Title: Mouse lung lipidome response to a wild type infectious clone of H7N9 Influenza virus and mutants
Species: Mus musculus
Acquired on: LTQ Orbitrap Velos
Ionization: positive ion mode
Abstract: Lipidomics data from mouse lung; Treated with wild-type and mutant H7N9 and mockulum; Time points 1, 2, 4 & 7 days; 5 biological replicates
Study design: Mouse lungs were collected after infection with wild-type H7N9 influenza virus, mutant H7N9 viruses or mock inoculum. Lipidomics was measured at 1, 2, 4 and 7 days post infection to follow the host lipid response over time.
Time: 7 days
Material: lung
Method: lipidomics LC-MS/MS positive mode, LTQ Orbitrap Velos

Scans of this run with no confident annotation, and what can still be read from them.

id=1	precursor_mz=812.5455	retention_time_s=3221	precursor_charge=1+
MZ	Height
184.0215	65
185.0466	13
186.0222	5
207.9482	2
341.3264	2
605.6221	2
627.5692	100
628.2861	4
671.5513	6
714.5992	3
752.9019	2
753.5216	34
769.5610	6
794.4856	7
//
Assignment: Probably PS 38:4, C44H78NO10P, as [M+H]+. This scan alone may not settle the call. (p = 0.84).
Annotated peaks: 671.5513 = C43H76O3P+; 627.5692 = C42H75O3+; 185.0466 = C11H7NO2+•

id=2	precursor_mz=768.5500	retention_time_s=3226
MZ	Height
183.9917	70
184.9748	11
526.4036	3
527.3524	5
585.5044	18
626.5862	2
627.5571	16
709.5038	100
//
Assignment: Ion formula probably C41H80NNaO8P+. This scan alone may not settle the call. (p = 0.73)

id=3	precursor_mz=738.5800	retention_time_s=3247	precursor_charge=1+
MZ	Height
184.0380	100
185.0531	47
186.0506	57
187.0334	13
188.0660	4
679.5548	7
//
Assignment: Ion formula probably C40H83NO8P+. The selected precursor is its M+2 isotope peak.

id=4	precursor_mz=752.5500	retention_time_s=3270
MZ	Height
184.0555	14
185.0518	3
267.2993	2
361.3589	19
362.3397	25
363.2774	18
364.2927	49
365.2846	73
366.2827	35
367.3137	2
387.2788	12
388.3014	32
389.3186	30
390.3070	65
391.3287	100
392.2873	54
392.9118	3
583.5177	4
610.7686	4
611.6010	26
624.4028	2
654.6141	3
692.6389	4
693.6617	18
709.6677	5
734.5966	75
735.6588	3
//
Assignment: Ion formula probably C43H77NO7P+. The selected precursor is its M+2 isotope peak.

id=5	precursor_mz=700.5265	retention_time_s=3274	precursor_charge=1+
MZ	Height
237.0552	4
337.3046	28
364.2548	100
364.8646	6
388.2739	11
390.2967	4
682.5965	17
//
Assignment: The ion is C39H75NO7P+. This scan alone may not settle the call.

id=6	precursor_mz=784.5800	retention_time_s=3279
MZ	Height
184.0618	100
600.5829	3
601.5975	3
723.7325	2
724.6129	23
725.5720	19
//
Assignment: Ion formula probably C44H83NO8P+.

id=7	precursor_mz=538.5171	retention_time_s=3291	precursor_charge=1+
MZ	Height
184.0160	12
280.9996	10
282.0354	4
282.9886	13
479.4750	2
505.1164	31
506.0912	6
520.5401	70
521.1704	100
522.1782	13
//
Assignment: Ion formula probably C34H68NO3+. This scan alone may not settle the call. Some main peaks are unassigned, so the spectrum may be mixed.

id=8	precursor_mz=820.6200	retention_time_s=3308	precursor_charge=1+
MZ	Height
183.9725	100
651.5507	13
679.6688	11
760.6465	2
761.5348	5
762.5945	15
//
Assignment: Ion formula probably C48H87NO7P+. Some main peaks are unassigned, so the spectrum may be mixed.

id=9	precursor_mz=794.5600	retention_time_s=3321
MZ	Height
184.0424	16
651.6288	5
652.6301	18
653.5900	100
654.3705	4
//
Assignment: Ion formula probably C45H79NO8P+. The selected precursor is its M+2 isotope peak.

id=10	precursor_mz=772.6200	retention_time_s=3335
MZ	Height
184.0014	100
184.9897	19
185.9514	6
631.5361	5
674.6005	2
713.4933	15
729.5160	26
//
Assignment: Ion formula probably C44H87NO7P+. (p = 0.61).
Annotated peaks: 184.0014 = C3H7NO6P+

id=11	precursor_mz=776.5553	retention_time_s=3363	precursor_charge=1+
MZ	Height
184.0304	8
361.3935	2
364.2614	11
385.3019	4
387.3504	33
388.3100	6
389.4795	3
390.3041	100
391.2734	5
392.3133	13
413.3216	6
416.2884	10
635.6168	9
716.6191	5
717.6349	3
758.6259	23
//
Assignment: A weak lead: PE 40:5, C45H80NO8P, [M+H-H2O]+. (p = 0.60).
Annotated peaks: 413.3216 = C31H41+; 387.3504 = C26H45NO+•; 364.2614 = C18H39NO4P+

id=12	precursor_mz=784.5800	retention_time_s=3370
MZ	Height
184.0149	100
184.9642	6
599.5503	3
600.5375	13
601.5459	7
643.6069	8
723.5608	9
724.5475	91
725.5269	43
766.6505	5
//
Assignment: Ion formula probably C42H84NNaO8P+. Another ion of the same compound would help confirm this.

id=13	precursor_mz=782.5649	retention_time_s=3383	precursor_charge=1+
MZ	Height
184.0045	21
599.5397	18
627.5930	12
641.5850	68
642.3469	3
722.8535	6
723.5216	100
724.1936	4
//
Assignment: Ion formula probably C44H81NO8P+. This scan alone may not settle the call. (p = 0.66).
Annotated peaks: 723.5216 = C41H74NO7P+•; 641.5850 = C43H77O3+; 599.5397 = C40H71O3+

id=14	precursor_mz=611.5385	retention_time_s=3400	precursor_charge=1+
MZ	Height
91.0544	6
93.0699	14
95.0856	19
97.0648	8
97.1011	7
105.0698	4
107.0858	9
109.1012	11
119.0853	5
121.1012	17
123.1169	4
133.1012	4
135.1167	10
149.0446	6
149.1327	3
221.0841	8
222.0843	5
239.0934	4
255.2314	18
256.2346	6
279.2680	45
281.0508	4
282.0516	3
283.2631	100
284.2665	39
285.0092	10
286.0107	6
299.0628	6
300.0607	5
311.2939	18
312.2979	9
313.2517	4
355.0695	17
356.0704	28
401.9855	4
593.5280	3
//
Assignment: Fragments with one fitting formula: 149.0446 C5H9O5+, 135.1167 C10H15+, 121.1012 C9H13+, 109.1012 C8H13+, 107.0858 C8H11+, 97.1011 C7H13+, 97.0648 C6H9O+, 95.0856 C7H11+, 93.0699 C7H9+, 91.0544 C7H7+. No confident formula. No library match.

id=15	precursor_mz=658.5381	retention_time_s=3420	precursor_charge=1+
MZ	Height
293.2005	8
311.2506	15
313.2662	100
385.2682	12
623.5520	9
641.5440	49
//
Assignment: The ion is C41H72NO5+. This scan alone may not settle the call. Some main peaks are unassigned, so the spectrum may be mixed.

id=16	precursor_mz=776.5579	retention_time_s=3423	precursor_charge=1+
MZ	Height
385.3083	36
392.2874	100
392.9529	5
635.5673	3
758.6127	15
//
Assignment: Ion formula probably C45H79NO7P+. This scan alone may not settle the call.
